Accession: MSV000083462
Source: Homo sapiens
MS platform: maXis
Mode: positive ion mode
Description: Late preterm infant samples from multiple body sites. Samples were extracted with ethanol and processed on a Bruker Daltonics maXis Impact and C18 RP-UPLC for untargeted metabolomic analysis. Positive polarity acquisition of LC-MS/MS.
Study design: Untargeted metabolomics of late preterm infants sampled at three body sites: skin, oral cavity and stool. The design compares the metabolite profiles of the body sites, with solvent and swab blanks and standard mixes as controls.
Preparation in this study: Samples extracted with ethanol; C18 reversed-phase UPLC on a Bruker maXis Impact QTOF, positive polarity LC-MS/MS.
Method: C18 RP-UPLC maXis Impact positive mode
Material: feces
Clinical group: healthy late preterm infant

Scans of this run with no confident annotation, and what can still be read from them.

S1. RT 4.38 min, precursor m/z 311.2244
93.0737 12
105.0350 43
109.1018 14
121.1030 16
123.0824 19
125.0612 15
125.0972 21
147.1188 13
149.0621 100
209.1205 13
Best ion formula, uncertain: C18H31O4+.

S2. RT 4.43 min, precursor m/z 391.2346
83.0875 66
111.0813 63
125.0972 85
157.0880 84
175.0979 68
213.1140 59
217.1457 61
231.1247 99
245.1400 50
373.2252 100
Best ion formula, uncertain: C19H35O8+.

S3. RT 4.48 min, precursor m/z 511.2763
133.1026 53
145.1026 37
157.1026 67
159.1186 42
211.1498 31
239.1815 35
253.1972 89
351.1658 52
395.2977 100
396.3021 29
C27H43O7S+; most likely C27H42O7S as [M+H]+. No structure assigned. Likely class: Steroids and steroid derivatives.

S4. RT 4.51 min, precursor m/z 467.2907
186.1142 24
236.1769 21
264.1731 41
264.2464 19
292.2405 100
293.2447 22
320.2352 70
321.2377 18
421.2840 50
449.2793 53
Best ion formula, uncertain: C23H39N4O6+.

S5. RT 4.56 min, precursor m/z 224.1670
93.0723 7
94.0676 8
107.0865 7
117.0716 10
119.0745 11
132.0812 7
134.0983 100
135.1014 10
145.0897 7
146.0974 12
Best ion formula, uncertain: C13H22NO2+. This scan alone may not settle the call.

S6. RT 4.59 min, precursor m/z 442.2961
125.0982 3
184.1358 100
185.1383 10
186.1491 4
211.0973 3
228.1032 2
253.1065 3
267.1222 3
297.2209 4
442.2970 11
Best ion formula, uncertain: C22H40N3O6+.

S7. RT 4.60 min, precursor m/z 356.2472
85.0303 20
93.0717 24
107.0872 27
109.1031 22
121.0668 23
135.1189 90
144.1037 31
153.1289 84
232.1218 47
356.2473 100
C19H34NO5+; most likely C19H33NO5 as [M+H]+. No structure assigned. Likely class: Fatty Acyls.

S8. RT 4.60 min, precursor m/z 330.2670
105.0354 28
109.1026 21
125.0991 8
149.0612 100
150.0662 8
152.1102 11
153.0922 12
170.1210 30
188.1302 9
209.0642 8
Best ion formula, uncertain: C18H36NO4+.

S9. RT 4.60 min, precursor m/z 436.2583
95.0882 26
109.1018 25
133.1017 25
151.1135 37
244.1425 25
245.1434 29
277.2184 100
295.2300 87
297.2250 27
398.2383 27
Best ion formula, uncertain: C20H38NO9+. This scan alone may not settle the call.

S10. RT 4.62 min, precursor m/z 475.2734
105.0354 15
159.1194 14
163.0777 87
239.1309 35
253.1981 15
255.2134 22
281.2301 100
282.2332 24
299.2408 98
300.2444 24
Best ion formula, uncertain: C27H39O7+. Likely class: Steroids and steroid derivatives.

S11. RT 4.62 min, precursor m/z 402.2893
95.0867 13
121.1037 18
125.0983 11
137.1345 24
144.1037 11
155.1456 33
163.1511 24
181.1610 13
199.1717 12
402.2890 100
Best ion formula, uncertain: C21H40NO6+. This scan alone may not settle the call.

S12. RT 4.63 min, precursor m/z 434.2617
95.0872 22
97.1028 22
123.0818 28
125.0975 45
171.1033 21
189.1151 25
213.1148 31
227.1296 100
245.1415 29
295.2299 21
Best ion formula, uncertain: C21H40NO6S+. This scan alone may not settle the call.

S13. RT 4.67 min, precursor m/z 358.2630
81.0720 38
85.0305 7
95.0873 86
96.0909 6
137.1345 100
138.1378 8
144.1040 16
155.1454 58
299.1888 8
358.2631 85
Best ion formula, uncertain: C19H36NO5+. This scan alone may not settle the call.

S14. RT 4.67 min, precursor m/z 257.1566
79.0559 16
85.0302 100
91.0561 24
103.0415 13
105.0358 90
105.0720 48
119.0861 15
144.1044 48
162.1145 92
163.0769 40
The ion is C17H21O2+. This scan alone may not settle the call. Much of the strong signal is not assigned to this ion.

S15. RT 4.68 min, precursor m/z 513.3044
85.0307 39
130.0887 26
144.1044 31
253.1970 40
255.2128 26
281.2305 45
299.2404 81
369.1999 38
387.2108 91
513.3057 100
Unknown.

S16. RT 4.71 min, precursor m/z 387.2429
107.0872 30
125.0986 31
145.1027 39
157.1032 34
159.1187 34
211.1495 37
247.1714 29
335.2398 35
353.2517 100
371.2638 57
Small ions: 159.1187 C12H15+, 157.1032 C12H13+, 145.1027 C11H13+.

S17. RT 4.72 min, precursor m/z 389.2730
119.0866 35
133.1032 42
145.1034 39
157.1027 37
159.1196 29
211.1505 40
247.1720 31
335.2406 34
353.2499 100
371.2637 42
[M+H-2H2O]+ of C24H40O6; probably CC(CCC(=O)O)C1CCC2C3C(O)C(O)C4CC(O)CCC4(C)C3CC(O)C12C or a near isomer. Likely class: Steroids and steroid derivatives.
Ranked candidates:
3beta,7alpha,12alpha-Trihydroxychol-5-en-24-oic Acid, CC(CCC(=O)O)C1CCC2C3C(O)C=C4CC(O)CCC4(C)C3CC(O)C12C as [M+H-H2O]+: 0.11
CC(CCC(=O)O)C1CCC2C3C(O)C(O)C4CC(O)CCC4(C)C3CC(O)C12C as [M+H-2H2O]+: 0.05
CC(CCC(=O)O)C1CCC2C3C(=O)C(O)C4CC(O)CCC4(C)C3CCC12C as [M+H-H2O]+: 0.04
not listed: 0.80

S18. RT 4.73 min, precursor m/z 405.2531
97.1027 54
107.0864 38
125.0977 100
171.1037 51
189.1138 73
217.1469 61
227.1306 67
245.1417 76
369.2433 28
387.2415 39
Best ion formula, uncertain: C20H37O8+.

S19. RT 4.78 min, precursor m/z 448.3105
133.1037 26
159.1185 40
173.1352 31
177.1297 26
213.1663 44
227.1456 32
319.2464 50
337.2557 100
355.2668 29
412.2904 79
Tentatively glycocholic acid, CC(CCC(=O)NCC(=O)O)C1CCC2C3C(O)CC4CC(O)CCC4(C)C3CC(O)C12C (C26H43NO6, [M+H-H2O]+). Likely class: Steroids and steroid derivatives.
Ranked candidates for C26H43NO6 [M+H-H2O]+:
glycocholic acid, CC(CCC(=O)NCC(=O)O)C1CCC2C3C(O)CC4CC(O)CCC4(C)C3CC(O)C12C: 0.53
CC(CCC(=O)NCC(=O)O)C1CCC2C3(O)CCC4CC(O)CCC4(C)C3CC(O)C12C: 0.03
not listed: 0.44

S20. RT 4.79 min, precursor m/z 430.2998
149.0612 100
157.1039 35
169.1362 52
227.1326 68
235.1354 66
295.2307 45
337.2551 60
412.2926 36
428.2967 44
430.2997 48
[M+H-2H2O]+ of C26H43NO6; probably glycocholic acid, CC(CCC(=O)NCC(=O)O)C1CCC2C3C(O)CC4CC(O)CCC4(C)C3CC(O)C12C or a near isomer.
Ranked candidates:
glycocholic acid, CC(CCC(=O)NCC(=O)O)C1CCC2C3C(O)CC4CC(O)CCC4(C)C3CC(O)C12C as [M+H-2H2O]+: 0.32
CC(CCC(=O)NCC(=O)O)C1CCC2C3C(O)C=C4CC(O)CCC4(C)C3CCC12C as [M+H-H2O]+: 0.07
glycohyocholic acid, CC(CCC(=O)NCC(=O)O)C1CCC2C3C(O)C(O)C4CC(O)CCC4(C)C3CCC12C as [M+H-2H2O]+: 0.04
CC(CCC(=O)NCC(=O)O)C1CCC2C3C=CC4CC(O)CCC4(C)C3CC(O)C12C as [M+H-H2O]+ (in silico): 0.03
not listed: 0.54

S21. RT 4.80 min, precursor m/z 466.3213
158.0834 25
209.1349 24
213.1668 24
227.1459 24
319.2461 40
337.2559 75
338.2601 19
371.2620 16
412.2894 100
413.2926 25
[M+H]+ of C26H43NO6; probably glycocholic acid, CC(CCC(=O)NCC(=O)O)C1CCC2C3C(O)CC4CC(O)CCC4(C)C3CC(O)C12C or a near isomer. Likely class: Steroids and steroid derivatives. This scan alone may not settle the call.
Ranked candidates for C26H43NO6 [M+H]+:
glycocholic acid, CC(CCC(=O)NCC(=O)O)C1CCC2C3C(O)CC4CC(O)CCC4(C)C3CC(O)C12C: 0.18
CC(CCC(=O)NCC(=O)O)C1CCC2C3(O)CCC4CC(O)CCC4(C)C3CC(O)C12C: 0.06
glycohyocholic acid, CC(CCC(=O)NCC(=O)O)C1CCC2C3C(O)C(O)C4CC(O)CCC4(C)C3CCC12C: 0.05
CC(CCC(=O)NCC(=O)O)C1CCC2C3CC(O)C4C(O)CCCC4(C)C3CC(O)C12C: 0.03
not listed: 0.68

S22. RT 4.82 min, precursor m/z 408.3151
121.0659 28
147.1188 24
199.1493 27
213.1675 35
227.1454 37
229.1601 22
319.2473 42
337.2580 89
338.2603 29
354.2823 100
Precursor loses 3 H2O to 354.2823. Small ions: 147.1188 C11H15+.

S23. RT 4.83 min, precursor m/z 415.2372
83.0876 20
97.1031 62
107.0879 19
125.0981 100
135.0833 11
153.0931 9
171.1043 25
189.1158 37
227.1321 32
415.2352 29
Best ion formula, uncertain: C21H35O8+. This scan alone may not settle the call. Much of the strong signal is not assigned to this ion.

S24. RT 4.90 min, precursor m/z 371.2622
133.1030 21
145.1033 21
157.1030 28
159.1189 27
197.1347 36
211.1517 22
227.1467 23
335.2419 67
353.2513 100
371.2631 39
C24H35O3+; most likely C24H38O5 as [M+H-2H2O]+. No structure assigned. Likely class: Steroids and steroid derivatives.
Ranked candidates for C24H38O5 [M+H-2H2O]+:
CC(CCC(=O)O)C1CCC2C3C(=CC(O)C12C)C1(C)CCC(O)CC1CC3O: 0.12
CC(CCC(=O)O)C1CCC2C3C(=O)C(O)C4CC(O)CCC4(C)C3CCC12C: 0.10
CC(CCC(=O)O)C1CCC2C3C(O)C=C4CC(O)CCC4(C)C3C(O)CC12C: 0.03
not listed: 0.75

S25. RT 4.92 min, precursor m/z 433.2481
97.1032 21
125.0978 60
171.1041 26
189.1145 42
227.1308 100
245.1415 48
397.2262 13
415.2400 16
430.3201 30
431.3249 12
Probably not a sample metabolite as such: magnesium adduct ion, MgC18H39N3O5S+.

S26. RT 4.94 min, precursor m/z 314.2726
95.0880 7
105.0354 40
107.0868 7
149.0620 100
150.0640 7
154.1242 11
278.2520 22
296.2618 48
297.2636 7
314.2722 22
Best ion formula, uncertain: C18H36NO3+. This scan alone may not settle the call.

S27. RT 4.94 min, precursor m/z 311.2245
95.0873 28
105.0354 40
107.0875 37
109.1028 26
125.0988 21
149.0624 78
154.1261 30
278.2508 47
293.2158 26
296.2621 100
The ion is C18H31O4+. This scan alone may not settle the call. Much of the strong signal is not assigned to this ion.

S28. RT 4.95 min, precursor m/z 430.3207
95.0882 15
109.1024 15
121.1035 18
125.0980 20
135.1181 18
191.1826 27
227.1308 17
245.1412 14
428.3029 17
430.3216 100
Small ions: 135.1181 C10H15+, 125.0980 C8H13O+, 109.1024 C8H13+.

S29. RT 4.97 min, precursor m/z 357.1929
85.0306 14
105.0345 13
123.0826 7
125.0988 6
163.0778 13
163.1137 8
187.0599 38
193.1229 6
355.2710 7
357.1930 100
Best ion formula, uncertain: C18H29O7+. The call may need more than this one scan.

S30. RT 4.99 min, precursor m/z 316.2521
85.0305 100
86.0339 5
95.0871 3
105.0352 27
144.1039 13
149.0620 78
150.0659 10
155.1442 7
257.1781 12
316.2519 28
The ion is C17H34NO4+. Likely class: Fatty Acyls.

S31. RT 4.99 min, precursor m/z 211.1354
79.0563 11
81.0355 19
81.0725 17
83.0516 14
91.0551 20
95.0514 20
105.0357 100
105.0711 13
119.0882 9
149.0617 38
The ion is C12H19O3+. This scan alone may not settle the call. Much of the strong signal is not assigned to this ion.

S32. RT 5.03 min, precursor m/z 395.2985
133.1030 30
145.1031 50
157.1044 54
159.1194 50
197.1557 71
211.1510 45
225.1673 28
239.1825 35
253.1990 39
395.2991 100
Best ion formula, uncertain: C27H39O2+. This scan alone may not settle the call.

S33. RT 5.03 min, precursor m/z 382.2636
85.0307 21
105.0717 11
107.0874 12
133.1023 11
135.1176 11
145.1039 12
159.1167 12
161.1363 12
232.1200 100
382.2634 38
Best ion formula, uncertain: C21H36NO5+. This scan alone may not settle the call.

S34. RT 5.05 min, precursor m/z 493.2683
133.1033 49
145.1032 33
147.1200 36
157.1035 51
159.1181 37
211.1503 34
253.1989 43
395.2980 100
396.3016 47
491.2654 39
Small ions: 159.1181 C12H15+, 145.1032 C11H13+.
